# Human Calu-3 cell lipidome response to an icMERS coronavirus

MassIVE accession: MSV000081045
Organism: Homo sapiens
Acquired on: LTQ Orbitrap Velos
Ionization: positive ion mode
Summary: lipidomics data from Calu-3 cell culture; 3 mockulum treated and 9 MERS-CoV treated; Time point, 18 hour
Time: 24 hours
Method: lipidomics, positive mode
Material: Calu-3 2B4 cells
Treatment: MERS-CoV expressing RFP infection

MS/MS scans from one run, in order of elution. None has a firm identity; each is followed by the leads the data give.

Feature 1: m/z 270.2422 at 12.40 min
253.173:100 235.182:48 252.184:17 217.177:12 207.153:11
Best ion formula, uncertain: C16H32NO2+. A better scan would help confirm this. Much of the strong signal is not assigned to this ion.

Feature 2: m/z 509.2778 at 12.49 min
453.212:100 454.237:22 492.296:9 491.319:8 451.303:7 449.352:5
Composition C29H43NaO4P+; not identified further. Another ion of the same compound would help confirm this.

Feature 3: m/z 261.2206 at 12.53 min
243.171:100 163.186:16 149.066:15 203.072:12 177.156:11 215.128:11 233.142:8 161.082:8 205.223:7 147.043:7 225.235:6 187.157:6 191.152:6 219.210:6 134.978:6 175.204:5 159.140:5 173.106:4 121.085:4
Composition C18H29O+; not identified further. A better scan would help confirm this. Much of the strong signal is not assigned to this ion.

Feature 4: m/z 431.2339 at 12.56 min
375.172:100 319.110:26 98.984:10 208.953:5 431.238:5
Precursor loses C4H8 to 375.172. Candidate ion formulas, none certain: C25H36O4P+, score 0.71. If right, neutral C25H35O4P, [M+H]+. Assuming C25H36O4P+: fragments: 375.172 C21H28O4P+, 319.110 C17H20O4P+, 98.984 H4O4P+.

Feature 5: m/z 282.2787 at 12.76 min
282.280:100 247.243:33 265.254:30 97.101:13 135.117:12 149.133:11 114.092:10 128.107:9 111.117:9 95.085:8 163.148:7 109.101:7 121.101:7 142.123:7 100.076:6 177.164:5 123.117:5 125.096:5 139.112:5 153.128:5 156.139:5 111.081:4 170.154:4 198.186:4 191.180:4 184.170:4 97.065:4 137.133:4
A weak lead: FA 18:1 amide, C18H35NO, [M+H]+.
Annotated peaks: 282.280: precursor | 265.254: C18H33O+ loss of NH3 | 247.243: C18H31+ loss of H2O + NH3 | 198.186: C12H24NO+ loss of C6H12 | 184.170: C11H22NO+ loss of C7H14 | 170.154: C10H20NO+ | 156.139: C9H18NO+ | 153.128: C10H17O+ | 149.133: C11H17+ | 142.123: C8H16NO+ | 139.112: C9H15O+ | 137.133: C10H17+ | 135.117: C10H15+ | 128.107: C7H14NO+ | 125.096: C8H13O+ | 123.117: C9H15+ | 121.101: C9H13+ | 114.092: C6H12NO+ | 111.117: C8H15+ | 111.081: C7H11O+ | 109.101: C8H13+ | 100.076: C5H10NO+ | 97.101: C7H13+ | 97.065: C6H9O+ | 95.085: C7H11+

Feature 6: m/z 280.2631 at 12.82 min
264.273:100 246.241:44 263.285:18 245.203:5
Best ion formula, uncertain: C18H34NO+. A better scan would help confirm this. Much of the strong signal is not assigned to this ion.

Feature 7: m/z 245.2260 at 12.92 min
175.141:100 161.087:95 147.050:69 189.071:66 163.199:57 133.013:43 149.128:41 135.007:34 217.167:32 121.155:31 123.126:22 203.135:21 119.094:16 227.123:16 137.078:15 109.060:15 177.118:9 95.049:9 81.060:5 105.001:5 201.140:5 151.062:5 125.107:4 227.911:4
Composition C18H29+; not identified further. A better scan would help confirm this. Much of the strong signal is not assigned to this ion.

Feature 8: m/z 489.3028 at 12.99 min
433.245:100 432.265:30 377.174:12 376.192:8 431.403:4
Best ion formula, uncertain: C29H44O4P+. The selected precursor is its M+2 isotope peak.
